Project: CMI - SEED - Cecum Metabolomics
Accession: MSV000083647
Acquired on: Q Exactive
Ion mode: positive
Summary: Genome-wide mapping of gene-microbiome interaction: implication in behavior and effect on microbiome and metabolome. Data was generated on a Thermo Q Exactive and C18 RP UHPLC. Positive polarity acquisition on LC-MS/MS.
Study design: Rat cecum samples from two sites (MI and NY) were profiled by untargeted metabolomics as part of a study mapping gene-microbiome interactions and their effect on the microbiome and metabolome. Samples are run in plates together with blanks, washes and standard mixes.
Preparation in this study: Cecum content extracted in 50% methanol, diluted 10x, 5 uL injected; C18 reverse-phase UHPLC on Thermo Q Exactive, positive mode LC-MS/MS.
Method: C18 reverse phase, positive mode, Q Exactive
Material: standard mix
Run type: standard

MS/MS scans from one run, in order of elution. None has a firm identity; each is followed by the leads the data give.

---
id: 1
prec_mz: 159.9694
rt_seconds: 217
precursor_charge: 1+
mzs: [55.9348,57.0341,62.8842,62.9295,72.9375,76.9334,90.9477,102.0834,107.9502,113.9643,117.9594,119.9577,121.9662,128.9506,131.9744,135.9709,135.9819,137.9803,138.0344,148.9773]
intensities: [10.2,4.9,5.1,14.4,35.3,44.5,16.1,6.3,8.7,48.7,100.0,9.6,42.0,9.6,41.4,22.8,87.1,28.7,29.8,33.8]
Reads as inorganic or metal-containing ion.

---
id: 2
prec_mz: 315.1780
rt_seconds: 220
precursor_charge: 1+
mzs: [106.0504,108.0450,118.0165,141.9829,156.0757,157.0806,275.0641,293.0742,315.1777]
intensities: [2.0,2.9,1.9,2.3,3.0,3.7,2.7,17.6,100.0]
By mass alone: 108.0450 C6H6NO+, 106.0504 C3H8NO3+.

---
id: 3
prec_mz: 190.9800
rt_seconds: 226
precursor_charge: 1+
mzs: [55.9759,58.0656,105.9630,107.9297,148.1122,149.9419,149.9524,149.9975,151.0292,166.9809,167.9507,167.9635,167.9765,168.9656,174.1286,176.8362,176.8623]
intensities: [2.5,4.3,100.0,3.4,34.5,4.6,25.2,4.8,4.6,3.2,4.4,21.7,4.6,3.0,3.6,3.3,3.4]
Reads as inorganic or metal-containing ion.

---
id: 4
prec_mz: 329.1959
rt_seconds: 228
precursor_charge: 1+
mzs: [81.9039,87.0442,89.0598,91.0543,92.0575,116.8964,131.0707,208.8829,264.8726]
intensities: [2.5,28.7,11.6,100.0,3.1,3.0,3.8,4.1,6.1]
label: [null,"C4H7O2+","C4H9O2+","C7H7+",null,null,null,null,null]
Tentatively OCCOCCOCCOCCOCCOCc1ccccc1 (C17H28O6, [M+H]+).
Chance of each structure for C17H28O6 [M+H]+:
- OCCOCCOCCOCCOCCOCc1ccccc1, p=0.61
- not listed, p=0.39

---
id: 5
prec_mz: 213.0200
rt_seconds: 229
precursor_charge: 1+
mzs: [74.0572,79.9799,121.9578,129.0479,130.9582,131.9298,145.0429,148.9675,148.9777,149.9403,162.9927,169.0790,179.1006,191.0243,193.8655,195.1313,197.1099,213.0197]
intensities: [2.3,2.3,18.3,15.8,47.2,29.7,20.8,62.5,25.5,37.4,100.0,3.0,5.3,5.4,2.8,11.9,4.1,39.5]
Reads as inorganic or metal-containing ion.

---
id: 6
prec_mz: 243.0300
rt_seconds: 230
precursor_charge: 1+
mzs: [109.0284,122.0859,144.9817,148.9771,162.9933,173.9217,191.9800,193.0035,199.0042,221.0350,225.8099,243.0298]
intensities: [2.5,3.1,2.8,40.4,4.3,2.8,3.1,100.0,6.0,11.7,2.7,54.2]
Reads as metal adduct ion.

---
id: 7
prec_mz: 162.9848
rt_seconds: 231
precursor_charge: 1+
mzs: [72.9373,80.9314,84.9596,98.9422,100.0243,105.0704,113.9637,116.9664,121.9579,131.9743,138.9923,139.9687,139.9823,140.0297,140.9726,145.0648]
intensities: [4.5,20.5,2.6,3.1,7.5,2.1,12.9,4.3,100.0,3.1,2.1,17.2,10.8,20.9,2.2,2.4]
Reads as inorganic or metal-containing ion.

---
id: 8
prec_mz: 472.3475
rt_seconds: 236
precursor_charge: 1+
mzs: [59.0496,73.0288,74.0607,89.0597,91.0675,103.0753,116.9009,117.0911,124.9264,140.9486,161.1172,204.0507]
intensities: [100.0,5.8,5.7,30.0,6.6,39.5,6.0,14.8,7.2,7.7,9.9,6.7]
By mass alone: 161.1172 C8H17O3+, 117.0911 C6H13O2+, 103.0753 C5H11O2+, 89.0597 C4H9O2+, 73.0288 C3H5O2+, 59.0496 C3H7O+. Commonly read as 89.0597 (polyethylene glycol unit), though other structures fit.

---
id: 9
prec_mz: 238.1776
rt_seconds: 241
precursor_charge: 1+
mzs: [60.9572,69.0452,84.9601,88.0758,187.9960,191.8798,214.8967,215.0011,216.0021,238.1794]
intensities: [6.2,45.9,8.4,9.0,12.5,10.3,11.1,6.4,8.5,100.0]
By mass alone: 88.0758 C4H10NO+.

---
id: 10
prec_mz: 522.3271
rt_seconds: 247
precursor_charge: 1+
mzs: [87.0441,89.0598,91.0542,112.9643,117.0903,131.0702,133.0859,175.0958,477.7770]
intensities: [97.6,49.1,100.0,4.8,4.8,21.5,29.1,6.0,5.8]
label: ["C4H7O2+","C4H9O2+","C7H7+ benzyl/tropylium",null,"C6H13O2+","C6H11O3+","C6H13O3+","C8H15O4+",null]
Likely OCCOCCOCCOCCOCCOCCOCCOCCOCCOCc1ccccc1 (C25H44O10, [M+NH4]+). Class: Benzene and substituted derivatives.
Chance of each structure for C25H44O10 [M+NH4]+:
- OCCOCCOCCOCCOCCOCCOCCOCCOCCOCc1ccccc1, p=0.74
- not listed, p=0.26

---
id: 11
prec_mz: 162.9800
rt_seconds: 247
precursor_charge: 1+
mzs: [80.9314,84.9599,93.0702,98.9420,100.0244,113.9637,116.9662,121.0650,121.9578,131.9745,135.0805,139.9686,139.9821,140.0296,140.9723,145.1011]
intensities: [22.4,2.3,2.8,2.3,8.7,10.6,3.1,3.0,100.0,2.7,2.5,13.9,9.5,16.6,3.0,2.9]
Reads as inorganic or metal-containing ion.

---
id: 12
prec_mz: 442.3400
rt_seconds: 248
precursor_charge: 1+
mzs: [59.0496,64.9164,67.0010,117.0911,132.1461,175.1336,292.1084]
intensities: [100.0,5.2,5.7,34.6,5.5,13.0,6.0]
By mass alone: 117.0911 C6H13O2+, 59.0496 C3H7O+.

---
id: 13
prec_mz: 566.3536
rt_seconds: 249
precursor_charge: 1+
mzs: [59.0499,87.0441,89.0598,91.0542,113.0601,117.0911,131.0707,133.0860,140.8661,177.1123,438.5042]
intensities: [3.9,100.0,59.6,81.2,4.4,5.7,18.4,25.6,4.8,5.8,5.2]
label: [null,"C4H7O2+","C4H9O2+","C7H7+ benzyl/tropylium","C6H9O2+","C6H13O2+","C6H11O3+","C6H13O3+",null,"C8H17O4+",null]
Likely OCCOCCOCCOCCOCCOCCOCCOCCOCCOCCOCc1ccccc1 (C27H48O11, [M+NH4]+). Class: Benzene and substituted derivatives.
Chance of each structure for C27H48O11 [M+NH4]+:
- OCCOCCOCCOCCOCCOCCOCCOCCOCCOCCOCc1ccccc1, p=0.74
- not listed, p=0.26

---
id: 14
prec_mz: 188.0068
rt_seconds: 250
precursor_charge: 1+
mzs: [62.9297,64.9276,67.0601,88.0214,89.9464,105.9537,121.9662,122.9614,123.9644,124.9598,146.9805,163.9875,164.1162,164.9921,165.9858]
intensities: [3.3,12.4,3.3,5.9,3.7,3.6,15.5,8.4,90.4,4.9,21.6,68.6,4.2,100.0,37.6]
Reads as inorganic or metal-containing ion.

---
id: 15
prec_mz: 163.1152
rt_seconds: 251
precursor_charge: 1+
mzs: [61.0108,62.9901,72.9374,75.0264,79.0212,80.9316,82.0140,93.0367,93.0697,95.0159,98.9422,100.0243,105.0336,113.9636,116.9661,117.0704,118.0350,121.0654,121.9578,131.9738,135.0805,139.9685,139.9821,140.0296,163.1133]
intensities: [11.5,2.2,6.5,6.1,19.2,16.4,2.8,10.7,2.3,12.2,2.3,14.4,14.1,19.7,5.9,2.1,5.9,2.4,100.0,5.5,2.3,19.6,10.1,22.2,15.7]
Tentative composition C8H19OS+. This spectrum alone may not be enough to confirm it. Some main peaks are unassigned, so the spectrum may be mixed.

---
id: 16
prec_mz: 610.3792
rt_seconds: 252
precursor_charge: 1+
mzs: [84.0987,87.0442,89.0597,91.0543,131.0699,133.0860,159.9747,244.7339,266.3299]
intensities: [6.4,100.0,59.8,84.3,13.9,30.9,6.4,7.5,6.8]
label: [null,"C4H7O2+","C4H9O2+","C7H7+ benzyl/tropylium","C6H11O3+","C6H13O3+",null,null,null]
Likely OCCOCCOCCOCCOCCOCCOCCOCCOCCOCCOCCOCc1ccccc1 (C29H52O12, [M+NH4]+). Class: Benzene and substituted derivatives.
Chance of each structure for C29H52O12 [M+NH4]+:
- OCCOCCOCCOCCOCCOCCOCCOCCOCCOCCOCCOCc1ccccc1, p=0.73
- not listed, p=0.27
